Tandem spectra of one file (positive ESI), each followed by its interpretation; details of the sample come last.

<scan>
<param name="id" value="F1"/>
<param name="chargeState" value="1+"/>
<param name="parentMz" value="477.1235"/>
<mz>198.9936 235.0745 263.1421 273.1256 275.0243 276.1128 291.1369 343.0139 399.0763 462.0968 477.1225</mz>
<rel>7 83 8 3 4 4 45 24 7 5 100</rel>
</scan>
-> Formula candidates: C23H26ClN2O5S+ (93% of fragment height); C26H23Cl2N4O+ (93% of fragment height). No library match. tR 11.0 min.

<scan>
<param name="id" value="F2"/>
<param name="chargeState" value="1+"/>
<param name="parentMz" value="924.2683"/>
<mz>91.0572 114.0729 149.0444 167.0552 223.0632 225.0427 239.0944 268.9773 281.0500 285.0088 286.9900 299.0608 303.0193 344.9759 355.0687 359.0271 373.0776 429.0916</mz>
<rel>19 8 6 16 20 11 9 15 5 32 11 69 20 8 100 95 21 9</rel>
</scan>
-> Reads as siloxane background ion. (p = 0.95). tR 11.0 min.

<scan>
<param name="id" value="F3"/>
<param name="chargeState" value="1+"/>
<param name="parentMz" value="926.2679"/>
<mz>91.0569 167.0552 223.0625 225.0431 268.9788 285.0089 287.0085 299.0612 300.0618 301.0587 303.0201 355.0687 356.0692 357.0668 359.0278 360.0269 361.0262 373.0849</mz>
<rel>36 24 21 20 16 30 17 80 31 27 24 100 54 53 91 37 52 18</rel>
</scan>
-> Reads as siloxane background ion. (p = 0.95). tR 11.1 min.

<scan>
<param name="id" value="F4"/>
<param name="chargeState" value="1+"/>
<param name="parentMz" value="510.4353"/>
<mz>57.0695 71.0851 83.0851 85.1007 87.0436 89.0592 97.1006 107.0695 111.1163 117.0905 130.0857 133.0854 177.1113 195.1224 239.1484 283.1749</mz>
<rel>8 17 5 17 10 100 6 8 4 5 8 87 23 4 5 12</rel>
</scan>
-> [M+NH4]+ of C27H56O7; a weak lead is CCCCCCCCCCCCCCCOCCOCCOCCOCCOCCOCCO or something close to it. Likely class: Organooxygen compounds. (p = 0.62). tR 11.1 min.
Ranked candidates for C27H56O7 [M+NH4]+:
- CCCCCCCCCCCCCCCOCCOCCOCCOCCOCCOCCO (0.62)
- not listed (0.38)
Annotated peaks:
- 57.0695 C4H9+
- 71.0851 C5H11+
- 83.0851 C6H11+
- 85.1007 C6H13+
- 87.0436 C4H7O2+
- 97.1006 C7H13+
- 107.0695 C4H11O3+
- 111.1163 C8H15+
- 117.0905 C6H13O2+
- 195.1224 C8H19O5+
- 239.1484 C10H23O6+
- 283.1749 C12H27O7+

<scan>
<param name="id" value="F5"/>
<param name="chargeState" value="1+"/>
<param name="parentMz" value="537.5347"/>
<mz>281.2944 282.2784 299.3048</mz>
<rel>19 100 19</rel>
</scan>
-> Likely N-[2-(hexadecanoylamino)ethyl]hexadecanamide, CCCCCCCCCCCCCCCC(=O)NCCNC(=O)CCCCCCCCCCCCCCC or a close isomer (C34H68N2O2, [M+H]+). (p = 0.73). tR 11.2 min.
Ranked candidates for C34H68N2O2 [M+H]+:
- N-[2-(hexadecanoylamino)ethyl]hexadecanamide, CCCCCCCCCCCCCCCC(=O)NCCNC(=O)CCCCCCCCCCCCCCC (0.73)
- 2-hexyl-N-[2-(2-hexyldecanoylamino)ethyl]decanamide, CCCCCCCCC(CCCCCC)C(=O)NCCNC(=O)C(CCCCCC)CCCCCCCC (0.04)
- not listed (0.23)
Annotated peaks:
- 281.2944 C18H37N2+
- 282.2784 C18H36NO+
- 299.3048 C18H39N2O+

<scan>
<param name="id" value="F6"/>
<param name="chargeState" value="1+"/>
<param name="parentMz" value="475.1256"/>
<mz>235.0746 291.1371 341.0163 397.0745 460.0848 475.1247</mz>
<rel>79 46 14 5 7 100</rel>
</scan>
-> Tentative composition C28H28BrO2+. (p = 0.53). tR 11.0 min.
Annotated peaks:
- 235.0746 C16H11O2+
- 291.1371 C20H19O2+
- 341.0163 C18H14BrO2+
- 475.1247 C28H28BrO2+ precursor

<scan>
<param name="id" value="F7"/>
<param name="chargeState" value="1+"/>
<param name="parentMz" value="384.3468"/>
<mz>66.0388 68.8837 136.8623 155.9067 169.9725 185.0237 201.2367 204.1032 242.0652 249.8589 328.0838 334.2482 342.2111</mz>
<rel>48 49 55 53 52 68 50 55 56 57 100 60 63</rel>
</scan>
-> Ion formula C23H46NO3+; adduct and structure open. A better scan would help confirm this. tR 11.1 min.

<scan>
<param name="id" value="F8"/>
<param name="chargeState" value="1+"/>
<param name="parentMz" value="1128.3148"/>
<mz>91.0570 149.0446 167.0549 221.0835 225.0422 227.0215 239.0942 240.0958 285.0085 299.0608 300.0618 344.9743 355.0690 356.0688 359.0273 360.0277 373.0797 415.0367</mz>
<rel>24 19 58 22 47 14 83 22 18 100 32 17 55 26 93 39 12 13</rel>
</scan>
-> Reads as siloxane background ion. (p = 0.95). tR 11.2 min.

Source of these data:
Source given for the study: environmental samples
Mass spectrometer: Q Exactive
Sample metadata: material: deep seawater dissolved organic matter; setting: Eastern Tropical North Pacific, deep water (>500 m)
Study: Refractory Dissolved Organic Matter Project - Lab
